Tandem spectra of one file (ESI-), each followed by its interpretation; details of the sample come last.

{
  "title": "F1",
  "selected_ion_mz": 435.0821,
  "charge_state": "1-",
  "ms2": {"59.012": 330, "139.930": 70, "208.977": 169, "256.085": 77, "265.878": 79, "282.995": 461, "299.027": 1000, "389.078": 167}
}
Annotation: Neutral losses: CH2O2 to 389.078. Candidate ion formulas, none certain: C14H19N4O10S-, score 0.11. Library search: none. Observed at 2.2 min.

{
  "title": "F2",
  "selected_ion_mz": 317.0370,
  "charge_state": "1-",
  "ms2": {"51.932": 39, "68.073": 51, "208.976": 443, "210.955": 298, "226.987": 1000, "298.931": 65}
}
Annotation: Likely inorganic or metal-containing ion. (p = 0.80). Observed at 2.2 min.

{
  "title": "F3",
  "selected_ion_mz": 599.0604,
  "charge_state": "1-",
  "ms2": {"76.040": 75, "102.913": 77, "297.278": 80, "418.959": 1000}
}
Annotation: Likely inorganic or metal-containing ion. (p = 0.65). Observed at 2.2 min.

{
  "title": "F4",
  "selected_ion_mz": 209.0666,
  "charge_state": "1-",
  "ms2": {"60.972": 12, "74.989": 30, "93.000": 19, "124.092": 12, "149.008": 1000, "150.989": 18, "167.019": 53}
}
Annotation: Candidate ion formulas, none certain: C6H8F3N4O-, score 0.65. If right, neutral C6H9F3N4O, [M-H]-. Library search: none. Observed at 2.3 min.

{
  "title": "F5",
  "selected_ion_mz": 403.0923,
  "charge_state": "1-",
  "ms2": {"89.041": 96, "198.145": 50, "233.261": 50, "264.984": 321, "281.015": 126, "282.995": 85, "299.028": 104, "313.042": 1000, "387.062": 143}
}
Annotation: Candidate ion formulas, none certain: C13H23O12S-, score 0.32. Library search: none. Observed at 2.3 min.

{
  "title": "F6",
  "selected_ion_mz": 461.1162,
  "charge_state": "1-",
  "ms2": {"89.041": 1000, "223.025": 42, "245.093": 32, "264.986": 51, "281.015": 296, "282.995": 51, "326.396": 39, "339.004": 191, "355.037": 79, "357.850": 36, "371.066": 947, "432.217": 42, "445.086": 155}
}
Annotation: No formula scored well. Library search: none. Observed at 2.4 min.

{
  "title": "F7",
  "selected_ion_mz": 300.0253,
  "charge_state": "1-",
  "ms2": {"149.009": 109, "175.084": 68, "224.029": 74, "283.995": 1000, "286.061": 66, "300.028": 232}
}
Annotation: Tentative composition C16H11ClNOS-. This scan alone may not settle the call. (p = 0.88). Observed at 2.5 min.
Chance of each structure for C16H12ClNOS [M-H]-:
  0.07 CC1=C(C(=O)c2ccccc2)Sc2cc(Cl)ccc2N1
  0.04 (7-chloro-1H-indol-3-yl)-(2-methylsulfanylphenyl)methanone, CSc1ccccc1C(=O)c1c[nH]c2c(Cl)cccc12
  0.03 (4-chloro-1H-indol-3-yl)-(2-methylsulfanylphenyl)methanone, CSc1ccccc1C(=O)c1c[nH]c2cccc(Cl)c12
  0.86 something else
Annotated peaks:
  300.028: C16H11ClNOS- precursor
  283.995: C15H7ClNOS- loss of CH4

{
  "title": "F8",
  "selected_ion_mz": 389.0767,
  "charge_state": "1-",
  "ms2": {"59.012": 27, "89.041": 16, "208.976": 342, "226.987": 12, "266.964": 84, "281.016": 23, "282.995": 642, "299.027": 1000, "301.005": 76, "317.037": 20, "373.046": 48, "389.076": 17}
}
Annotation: Candidate ion formulas, none certain: C13H17N4O8S-, score 0.10. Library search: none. Observed at 2.6 min.

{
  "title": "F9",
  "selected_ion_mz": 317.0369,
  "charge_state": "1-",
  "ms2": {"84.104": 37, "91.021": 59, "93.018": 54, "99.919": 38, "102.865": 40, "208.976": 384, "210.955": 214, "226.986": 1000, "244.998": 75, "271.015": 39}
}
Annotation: Likely inorganic or metal-containing ion. (p = 0.80). Observed at 2.6 min.

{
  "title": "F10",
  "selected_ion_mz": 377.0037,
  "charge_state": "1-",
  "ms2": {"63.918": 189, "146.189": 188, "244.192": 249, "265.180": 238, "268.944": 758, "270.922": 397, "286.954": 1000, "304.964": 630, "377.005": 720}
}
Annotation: Likely inorganic or metal-containing ion. (p = 0.80). Observed at 2.6 min.

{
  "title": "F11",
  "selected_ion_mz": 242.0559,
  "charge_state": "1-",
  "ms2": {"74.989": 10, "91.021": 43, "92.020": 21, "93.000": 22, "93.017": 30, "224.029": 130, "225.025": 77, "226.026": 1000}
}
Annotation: Candidate ion formulas, none certain: C12H8N3O3-, score 0.12. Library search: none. Observed at 2.6 min.

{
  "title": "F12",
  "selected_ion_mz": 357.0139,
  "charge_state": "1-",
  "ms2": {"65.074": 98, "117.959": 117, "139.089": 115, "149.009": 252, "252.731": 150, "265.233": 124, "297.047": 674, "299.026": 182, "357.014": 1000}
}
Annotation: By mass alone: 139.089 C7H11N2O-. Candidate ion formulas, none certain: C10H13O12S-, score 0.09. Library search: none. Observed at 2.6 min.

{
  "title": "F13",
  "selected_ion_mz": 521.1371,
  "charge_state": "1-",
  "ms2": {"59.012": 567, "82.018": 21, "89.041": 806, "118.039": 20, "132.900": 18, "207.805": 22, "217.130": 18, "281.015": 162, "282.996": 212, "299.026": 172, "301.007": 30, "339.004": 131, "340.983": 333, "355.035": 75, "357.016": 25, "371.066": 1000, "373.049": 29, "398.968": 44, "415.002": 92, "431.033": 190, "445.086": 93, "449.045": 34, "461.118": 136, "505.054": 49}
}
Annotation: Neutral losses: C2H4O2 to 461.118. Candidate ion formulas, none certain: C28H21ClF3N4O-, score 0.16. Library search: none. Observed at 2.7 min.

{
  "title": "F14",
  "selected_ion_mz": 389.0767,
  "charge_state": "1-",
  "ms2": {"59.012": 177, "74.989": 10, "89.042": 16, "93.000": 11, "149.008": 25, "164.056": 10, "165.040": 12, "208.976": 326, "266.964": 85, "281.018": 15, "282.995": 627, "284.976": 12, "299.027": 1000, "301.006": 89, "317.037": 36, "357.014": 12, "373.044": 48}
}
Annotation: Candidate ion formulas, none certain: C13H17N4O8S-, score 0.19. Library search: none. Observed at 2.7 min.

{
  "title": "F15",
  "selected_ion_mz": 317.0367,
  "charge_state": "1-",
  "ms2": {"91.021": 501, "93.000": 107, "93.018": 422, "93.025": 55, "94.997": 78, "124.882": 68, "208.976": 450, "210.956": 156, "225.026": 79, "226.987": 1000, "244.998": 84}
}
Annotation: Likely inorganic or metal-containing ion. (p = 0.80). Observed at 2.8 min.

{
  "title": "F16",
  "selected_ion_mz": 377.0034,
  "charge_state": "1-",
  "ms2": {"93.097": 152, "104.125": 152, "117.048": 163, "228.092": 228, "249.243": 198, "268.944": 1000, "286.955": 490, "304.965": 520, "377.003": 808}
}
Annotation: Likely inorganic or metal-containing ion. This scan alone may not settle the call. (p = 0.78). Observed at 2.9 min.

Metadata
Organism: Homo sapiens
Acquired on: Thermo Scientific Q Exactive Orbitrap
Preparation in this study: 40 µL CSF extracted with cold MeOH:MeCN:H2O (5:3:2), shaken, centrifuged; supernatant analysed by UHPLC-MS on Q Exactive or Exploris 120, positive and negative modes, metabolomics, lipidomics and oxylipin panels.
Sample: treatment: intracerebroventricular transplantation of allogeneic neural stem cells; time: 1 month after transplantation; method: lipidomics negative mode; material: cerebrospinal fluid; clinical group: secondary progressive multiple sclerosis
Project: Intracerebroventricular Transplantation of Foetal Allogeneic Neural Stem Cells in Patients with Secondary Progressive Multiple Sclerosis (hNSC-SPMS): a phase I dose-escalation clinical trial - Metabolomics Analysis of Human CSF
